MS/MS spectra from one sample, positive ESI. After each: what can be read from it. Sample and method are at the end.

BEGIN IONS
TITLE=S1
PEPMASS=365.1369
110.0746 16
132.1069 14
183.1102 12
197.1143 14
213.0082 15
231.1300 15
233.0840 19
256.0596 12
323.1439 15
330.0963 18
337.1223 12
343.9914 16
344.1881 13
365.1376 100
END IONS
Best ion formula, uncertain: C20H22NaO5+. This ion alone may not settle the call. Much of the strong signal is not assigned to this ion. tR 53 s.

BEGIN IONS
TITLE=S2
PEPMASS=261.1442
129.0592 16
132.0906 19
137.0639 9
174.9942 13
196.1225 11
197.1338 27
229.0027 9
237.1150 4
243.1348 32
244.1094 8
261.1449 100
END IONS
Tentatively gamma-Glutamylleucine, CC(C)CC(NC(=O)CCC(N)C(=O)O)C(=O)O or a related isomer (C11H20N2O5, [M+H]+). tR 54 s.

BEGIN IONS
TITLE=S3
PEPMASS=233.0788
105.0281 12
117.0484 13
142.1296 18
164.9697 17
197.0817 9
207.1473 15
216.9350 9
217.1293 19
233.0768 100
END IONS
Best ion formula, uncertain: C11H14NaO4+. This scan alone may not settle the call. tR 55 s.

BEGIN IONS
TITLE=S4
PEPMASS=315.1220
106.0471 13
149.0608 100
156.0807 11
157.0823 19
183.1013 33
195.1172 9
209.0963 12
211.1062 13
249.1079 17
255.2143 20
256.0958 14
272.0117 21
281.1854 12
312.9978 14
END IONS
Best ion formula, uncertain: C18H19O5+. This scan alone may not settle the call. tR 56 s.

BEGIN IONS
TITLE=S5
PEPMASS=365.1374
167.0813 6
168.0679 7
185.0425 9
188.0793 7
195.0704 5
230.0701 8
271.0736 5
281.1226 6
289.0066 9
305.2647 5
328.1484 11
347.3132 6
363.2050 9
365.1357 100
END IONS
Best ion formula, uncertain: C20H22NaO5+. This ion alone may not settle the call. tR 56 s.

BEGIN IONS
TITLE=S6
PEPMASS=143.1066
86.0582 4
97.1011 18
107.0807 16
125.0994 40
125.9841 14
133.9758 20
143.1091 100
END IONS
Mass differences fit CH2O2 to 97.1011. By mass alone: 97.1011 C7H13+. tR 61 s.

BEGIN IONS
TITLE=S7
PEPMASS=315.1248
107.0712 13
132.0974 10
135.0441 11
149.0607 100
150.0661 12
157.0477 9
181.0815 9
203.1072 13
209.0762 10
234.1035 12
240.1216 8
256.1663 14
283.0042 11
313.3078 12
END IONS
[M+H]+ of C18H18O5, probably Diethylene glycol dibenzoate, O=C(OCCOCCOC(=O)c1ccccc1)c1ccccc1. This scan alone may not settle the call. tR 62 s.
Peaks:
- 107.0712 C4H11O3+
- 135.0441 C8H7O2+ (piece *COC(=O)c1ccccc1)
- 149.0607 C9H9O2+ (piece *CCOC(=O)c1ccccc1)
- 203.1072 C13H15O2+ (C5H4O3 lost)
Structure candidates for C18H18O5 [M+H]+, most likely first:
- 74% Diethylene glycol dibenzoate, O=C(OCCOCCOC(=O)c1ccccc1)c1ccccc1
- 26% other

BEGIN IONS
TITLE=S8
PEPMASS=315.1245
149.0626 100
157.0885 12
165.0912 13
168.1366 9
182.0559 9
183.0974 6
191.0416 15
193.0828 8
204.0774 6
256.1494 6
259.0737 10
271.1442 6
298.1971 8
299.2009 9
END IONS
Best ion formula, uncertain: C18H19O5+. This scan alone may not settle the call. Much of the strong signal is not assigned to this ion. tR 63 s.

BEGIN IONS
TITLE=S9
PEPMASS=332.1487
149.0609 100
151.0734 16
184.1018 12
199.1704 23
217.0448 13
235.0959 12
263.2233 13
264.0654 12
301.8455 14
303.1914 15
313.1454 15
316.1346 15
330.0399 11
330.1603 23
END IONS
Best ion formula, uncertain: C18H22NO5+. Much of the strong signal is not assigned to this ion. tR 68 s.

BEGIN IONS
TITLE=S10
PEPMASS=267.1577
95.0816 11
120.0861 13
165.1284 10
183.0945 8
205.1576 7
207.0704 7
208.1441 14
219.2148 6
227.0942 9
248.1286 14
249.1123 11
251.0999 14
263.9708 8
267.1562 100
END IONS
Best ion formula, uncertain: C15H23O4+. This scan alone may not settle the call. tR 68 s.

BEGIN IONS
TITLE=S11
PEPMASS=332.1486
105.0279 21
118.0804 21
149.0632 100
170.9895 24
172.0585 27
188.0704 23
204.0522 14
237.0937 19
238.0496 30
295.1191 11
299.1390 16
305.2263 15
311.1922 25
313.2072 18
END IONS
Best ion formula, uncertain: C18H22NO5+. This scan alone may not settle the call. Much of the strong signal is not assigned to this ion. tR 69 s.

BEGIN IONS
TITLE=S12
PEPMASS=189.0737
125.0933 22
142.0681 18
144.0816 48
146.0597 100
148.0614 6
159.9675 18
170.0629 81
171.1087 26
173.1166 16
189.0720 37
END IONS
Best ion formula, uncertain: C11H10NO2+. What was isolated is the M+1 isotope of that ion. tR 72 s.

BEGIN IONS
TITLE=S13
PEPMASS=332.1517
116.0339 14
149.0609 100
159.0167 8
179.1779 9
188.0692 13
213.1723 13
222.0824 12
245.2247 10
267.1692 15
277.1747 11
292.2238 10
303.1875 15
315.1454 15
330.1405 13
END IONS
The ion is C18H22NO5+. This scan alone may not settle the call. tR 74 s.

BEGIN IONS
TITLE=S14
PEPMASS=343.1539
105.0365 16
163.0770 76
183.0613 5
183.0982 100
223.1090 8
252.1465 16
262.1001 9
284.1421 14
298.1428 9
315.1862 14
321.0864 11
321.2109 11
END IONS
Best ion formula, uncertain: C20H23O5+. This scan alone may not settle the call. Much of the strong signal is not assigned to this ion. tR 75 s.

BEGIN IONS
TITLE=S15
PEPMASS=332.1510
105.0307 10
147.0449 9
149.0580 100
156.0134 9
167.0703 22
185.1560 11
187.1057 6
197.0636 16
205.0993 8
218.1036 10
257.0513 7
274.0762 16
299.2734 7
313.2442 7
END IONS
The ion is C18H22NO5+. This scan alone may not settle the call. Much of the strong signal is not assigned to this ion. tR 77 s.

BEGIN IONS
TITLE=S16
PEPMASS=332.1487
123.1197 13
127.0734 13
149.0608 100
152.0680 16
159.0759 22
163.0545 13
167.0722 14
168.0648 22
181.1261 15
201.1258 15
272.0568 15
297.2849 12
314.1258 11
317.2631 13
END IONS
Best ion formula, uncertain: C18H22NO5+. tR 79 s.
Peaks:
- 149.0608 C9H9O2+ (C9H13NO3 lost)
- 163.0545 C13H7+ (C5H15NO5 lost)
- 168.0648 C8H10NO3+ (C10H12O2 lost)
- 201.1258 C14H17O+ (C4H5NO4 lost)

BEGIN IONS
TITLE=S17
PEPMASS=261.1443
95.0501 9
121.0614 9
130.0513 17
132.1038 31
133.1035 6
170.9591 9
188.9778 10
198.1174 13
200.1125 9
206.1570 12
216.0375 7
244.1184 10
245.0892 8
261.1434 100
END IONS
Best ion formula, uncertain: C11H21N2O5+. tR 83 s.

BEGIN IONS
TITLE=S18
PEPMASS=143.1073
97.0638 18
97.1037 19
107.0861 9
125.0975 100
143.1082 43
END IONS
Best ion formula, uncertain: C8H15O2+. This scan alone may not settle the call. tR 83 s.

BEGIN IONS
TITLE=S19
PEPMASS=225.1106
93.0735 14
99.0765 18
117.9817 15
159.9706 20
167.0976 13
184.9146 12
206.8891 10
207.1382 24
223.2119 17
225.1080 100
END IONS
Best ion formula, uncertain: C10H18NaO4+. This scan alone may not settle the call. Much of the strong signal is not assigned to this ion. tR 83 s.

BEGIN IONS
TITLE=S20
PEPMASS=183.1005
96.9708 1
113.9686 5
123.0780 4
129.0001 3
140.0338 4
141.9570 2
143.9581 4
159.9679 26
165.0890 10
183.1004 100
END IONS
Best ion formula, uncertain: C10H15O3+. This scan alone may not settle the call. tR 84 s.

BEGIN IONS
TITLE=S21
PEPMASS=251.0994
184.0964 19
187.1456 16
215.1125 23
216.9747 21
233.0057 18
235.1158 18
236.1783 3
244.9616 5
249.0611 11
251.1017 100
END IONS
Best ion formula, uncertain: C10H16N2NaO4+. This scan alone may not settle the call. tR 85 s.

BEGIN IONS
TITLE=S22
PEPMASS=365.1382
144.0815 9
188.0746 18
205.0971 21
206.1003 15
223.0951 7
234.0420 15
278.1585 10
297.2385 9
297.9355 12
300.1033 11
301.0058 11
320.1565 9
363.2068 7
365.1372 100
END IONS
Best ion formula, uncertain: C20H22NaO5+. This ion alone may not settle the call. tR 86 s.

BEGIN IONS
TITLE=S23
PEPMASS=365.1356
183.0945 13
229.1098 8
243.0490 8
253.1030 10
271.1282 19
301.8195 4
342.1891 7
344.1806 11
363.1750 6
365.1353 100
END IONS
Best ion formula, uncertain: C20H22NaO5+. This ion alone may not settle the call. tR 87 s.

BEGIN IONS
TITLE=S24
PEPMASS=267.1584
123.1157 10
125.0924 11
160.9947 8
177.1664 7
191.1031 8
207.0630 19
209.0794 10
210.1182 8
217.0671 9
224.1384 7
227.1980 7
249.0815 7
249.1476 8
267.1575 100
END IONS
Likely formula C15H22O4 ([M+H]+, ion C15H23O4+). tR 88 s.

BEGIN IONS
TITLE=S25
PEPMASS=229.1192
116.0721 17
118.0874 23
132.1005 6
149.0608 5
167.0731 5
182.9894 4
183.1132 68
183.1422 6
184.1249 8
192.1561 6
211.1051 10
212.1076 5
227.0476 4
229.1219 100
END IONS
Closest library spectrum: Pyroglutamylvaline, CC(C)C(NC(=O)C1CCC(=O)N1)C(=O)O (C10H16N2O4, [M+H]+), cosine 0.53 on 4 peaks; too weak to name it. Formula candidates: C10H17N2O4+ (39% of fragment height). Top candidate: [M+H]+ of C10H16N2O4. Under C10H17N2O4+: assigned ions: 183.1132 C9H15N2O2+, 149.0608 C9H9O2+, 132.1005 C6H14NO2+, 118.0874 C5H12NO2+. Mass differences fit CH2O2 to 183.1132. tR 92 s.

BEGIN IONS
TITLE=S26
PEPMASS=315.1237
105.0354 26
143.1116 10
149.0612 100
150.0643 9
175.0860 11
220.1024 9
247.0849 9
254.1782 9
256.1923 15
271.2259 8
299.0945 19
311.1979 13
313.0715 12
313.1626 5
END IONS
Best ion formula, uncertain: C18H19O5+. This scan alone may not settle the call. Much of the strong signal is not assigned to this ion. tR 93 s.

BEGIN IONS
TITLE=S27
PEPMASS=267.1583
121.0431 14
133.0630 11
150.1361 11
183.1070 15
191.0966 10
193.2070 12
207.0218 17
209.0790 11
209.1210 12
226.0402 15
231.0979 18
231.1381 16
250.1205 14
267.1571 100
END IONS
Best ion formula, uncertain: C15H23O4+. This scan alone may not settle the call. tR 96 s.

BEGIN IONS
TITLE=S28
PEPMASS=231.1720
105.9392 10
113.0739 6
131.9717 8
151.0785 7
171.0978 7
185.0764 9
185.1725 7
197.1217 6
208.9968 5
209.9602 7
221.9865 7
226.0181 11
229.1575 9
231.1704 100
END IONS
Best ion formula, uncertain: C11H23N2O3+. This scan alone may not settle the call. tR 99 s.

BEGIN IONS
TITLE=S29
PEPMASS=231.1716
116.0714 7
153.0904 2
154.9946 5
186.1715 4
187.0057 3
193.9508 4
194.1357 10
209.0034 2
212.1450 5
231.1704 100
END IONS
Best ion formula, uncertain: C11H23N2O3+. This scan alone may not settle the call. tR 101 s.

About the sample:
Source: Homo sapiens
Acquired on: maXis
Preparation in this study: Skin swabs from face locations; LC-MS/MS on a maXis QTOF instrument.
This injection: material: facial skin swab; time: day 1, 0 hours after first use; treatment: Colgate facial cleanser
Title: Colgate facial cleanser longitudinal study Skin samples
